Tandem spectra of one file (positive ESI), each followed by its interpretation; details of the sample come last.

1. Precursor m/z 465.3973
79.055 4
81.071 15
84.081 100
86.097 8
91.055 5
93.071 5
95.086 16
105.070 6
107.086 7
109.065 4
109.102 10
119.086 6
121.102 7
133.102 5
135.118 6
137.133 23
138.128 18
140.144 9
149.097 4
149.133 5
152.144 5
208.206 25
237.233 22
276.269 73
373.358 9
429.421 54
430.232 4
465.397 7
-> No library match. No formula scored well. Losses from the precursor: HCl to 429.421. Fragments with one fitting formula: 149.133 C11H17+, 140.144 C9H18N+, 138.128 C9H16N+, 137.133 C10H17+, 135.118 C10H15+, 121.102 C9H13+, 119.086 C9H11+, 109.102 C8H13+, 107.086 C8H11+, 105.070 C8H9+, 95.086 C7H11+, 86.097 C5H12N+, 84.081 C5H10N+. tR 9.1 min.

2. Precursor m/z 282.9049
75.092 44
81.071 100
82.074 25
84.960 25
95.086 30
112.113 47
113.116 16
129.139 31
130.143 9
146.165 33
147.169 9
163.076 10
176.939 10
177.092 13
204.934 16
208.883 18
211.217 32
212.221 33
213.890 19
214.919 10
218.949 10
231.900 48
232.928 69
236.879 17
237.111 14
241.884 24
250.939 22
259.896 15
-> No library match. No formula scored well. Fragments with one fitting formula: 81.071 C6H9+, 75.092 C3H11N2+. tR 13.2 min.

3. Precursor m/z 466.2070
105.070 16 C8H9+
109.065 15 C7H9O+
135.081 17 C9H11O+
161.096 16
165.091 15 C10H13O2+
177.091 17 C11H13O2+
211.112 15 C15H15O+
241.122 16 C16H17O2+
283.133 17 C18H19O3+
297.149 21 C19H21O3+
307.133 17 C20H19O3+
311.128 17
325.144 32 C20H21O4+
339.160 29 C21H23O4+
343.155 19 C20H23O5+
353.137 21
357.171 21 C21H25O5+
367.154 32
367.193 29
371.151 24 C21H23O6+ (loss of C2H9NO3)
385.165 66 C22H25O6+ (loss of CH7NO3)
385.204 15
389.163 19
403.176 39 C22H27O7+ (loss of CH5NO2)
413.155 56
413.200 24
431.169 100
449.183 68 C23H29O9+ (loss of NH3)
-> Ion C23H32NO9+, likely [M+NH4]+ of C23H28O9; structure open. tR 5.8 min.

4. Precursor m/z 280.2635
79.055 10 C6H7+
81.071 26 C6H9+
93.071 12 C7H9+
95.086 19 C7H11+
97.066 9 C6H9O+
105.070 8 C8H9+
107.086 14 C8H11+
109.102 12 C8H13+
119.086 19 C9H11+
121.102 15 C9H13+
133.102 27 C10H13+
135.118 13 C10H15+
147.118 14 C11H15+
159.117 8
185.133 11
188.153 8
189.091 15
203.107 13
203.143 16
220.060 8
227.145 10
231.138 10
245.154 12
248.134 8
250.253 13 C17H32N+ (loss of CH2O)
262.187 12
263.165 19
280.264 100 C18H34NO+ precursor
-> Tentatively the lipid FA 18:2 amide (C18H33NO, [M+H]+). tR 9.7 min.

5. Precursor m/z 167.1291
82.066 3
83.061 3
84.081 3
85.077 3
97.076 3
98.072 3
107.061 2
109.077 14 C6H9N2+ (loss of C2H6N2)
110.084 3
111.092 5 C6H11N2+ (loss of C2H4N2)
112.087 3
124.087 10 C6H10N3+ (loss of C2H5N)
125.083 100 C5H9N4+ (loss of C3H6)
125.107 4 C7H13N2+ (loss of CH2N2)
126.066 3
126.077 8
126.086 4
126.102 6 C6H12N3+ (loss of C2H3N)
138.103 2
139.123 2
150.066 6
150.077 2
150.103 19 C8H12N3+ (loss of NH3)
167.129 20 C8H15N4+ precursor
-> Ion C8H15N4+, likely [M+H]+ of C8H14N4; structure open. tR 12.2 min.

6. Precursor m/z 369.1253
79.055 20 C6H7+
81.071 47 C6H9+
83.086 17 C6H11+
91.055 29 C7H7+
93.070 27 C7H9+
95.086 28 C7H11+
105.070 31 C8H9+
107.086 28 C8H11+
109.065 22 C7H9O+
109.102 45 C8H13+
119.086 32 C9H11+
121.102 33 C9H13+
123.117 18 C9H15+
131.086 22 C10H11+
133.101 35 C10H13+
143.086 17 C11H11+
145.101 24
147.117 30 C11H15+
157.101 23 C12H13+
159.117 22 C12H15+
171.117 20
173.096 20 C12H13O+
175.112 17 C12H15O+
309.184 18
324.327 100
337.180 25
351.232 30
369.126 59 C21H22O4P+ precursor
-> Tentative composition C21H22O4P+. This spectrum alone may not be enough to confirm it. tR 10.8 min.
Candidates for C21H21O4P [M+H]+, with the chance of each: 2-Isopropylphenyl diphenyl phosphate, CC(C)c1ccccc1OP(=O)(Oc1ccccc1)Oc1ccccc1 0.27; diphenyl (4-propan-2-ylphenyl) phosphate, CC(C)c1ccc(OP(=O)(Oc2ccccc2)Oc2ccccc2)cc1 0.12; not listed 0.61

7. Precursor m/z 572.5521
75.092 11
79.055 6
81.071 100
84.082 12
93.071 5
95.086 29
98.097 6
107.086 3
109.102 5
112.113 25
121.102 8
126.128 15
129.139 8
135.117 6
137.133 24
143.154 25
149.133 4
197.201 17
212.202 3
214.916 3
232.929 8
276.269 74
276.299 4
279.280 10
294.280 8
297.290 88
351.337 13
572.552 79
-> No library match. No formula scored well. Fragments with one fitting formula: 137.133 C10H17+, 135.117 C10H15+, 129.139 C7H17N2+, 126.128 C8H16N+, 121.102 C9H13+, 112.113 C7H14N+, 109.102 C8H13+, 98.097 C6H12N+, 95.086 C7H11+, 81.071 C6H9+, 79.055 C6H7+, 75.092 C3H11N2+. tR 13.1 min.

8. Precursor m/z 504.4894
75.093 9 C3H11N2+
79.055 7 C6H7+
81.071 73 C6H9+
84.082 7 C5H10N+
93.070 6 C7H9+
95.050 4
95.086 21 C7H11+
107.086 6 C8H11+
109.102 6 C8H13+
112.113 17 C7H14N+
119.086 3
121.065 3
121.102 9 C9H13+
123.117 3
129.139 21 C7H17N2+
135.081 3
135.117 4 C10H15+
137.133 20 C10H17+
145.101 3
149.133 6 C11H17+
157.102 3
229.228 26 C13H29N2O+
276.269 100 C19H34N+
283.275 14 C17H35N2O+
294.280 5 C19H36NO+
469.226 3
487.242 3
504.489 59 C32H62N3O+ precursor
-> Tentative composition C32H62N3O+. Another ion of the same compound would help confirm this. tR 7.9 min.

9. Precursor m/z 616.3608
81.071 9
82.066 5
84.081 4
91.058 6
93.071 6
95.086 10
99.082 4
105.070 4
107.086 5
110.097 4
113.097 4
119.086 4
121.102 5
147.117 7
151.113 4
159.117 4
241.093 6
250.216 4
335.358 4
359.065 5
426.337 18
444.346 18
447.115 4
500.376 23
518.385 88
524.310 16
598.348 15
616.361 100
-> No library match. No formula scored well. Losses from the precursor: H3PO4 to 518.385. Fragments with one fitting formula: 147.117 C11H15+, 121.102 C9H13+, 107.086 C8H11+, 95.086 C7H11+, 93.071 C7H9+, 81.071 C6H9+. tR 11.4 min.

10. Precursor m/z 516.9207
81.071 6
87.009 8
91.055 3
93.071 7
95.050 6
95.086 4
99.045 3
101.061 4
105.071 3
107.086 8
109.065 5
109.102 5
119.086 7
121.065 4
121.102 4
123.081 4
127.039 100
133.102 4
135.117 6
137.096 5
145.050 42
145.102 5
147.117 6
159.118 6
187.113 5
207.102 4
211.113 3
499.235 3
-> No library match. No formula scored well. Fragments with one fitting formula: 159.118 C12H15+, 147.117 C11H15+, 145.050 C6H9O4+, 135.117 C10H15+, 127.039 C6H7O3+, 119.086 C9H11+, 109.065 C7H9O+, 107.086 C8H11+, 95.050 C6H7O+, 93.071 C7H9+. tR 8.6 min.

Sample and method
MS platform: Q Exactive
Preparation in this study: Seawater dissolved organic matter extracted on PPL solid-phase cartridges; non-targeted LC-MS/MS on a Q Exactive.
Run type: pooled QC
Study: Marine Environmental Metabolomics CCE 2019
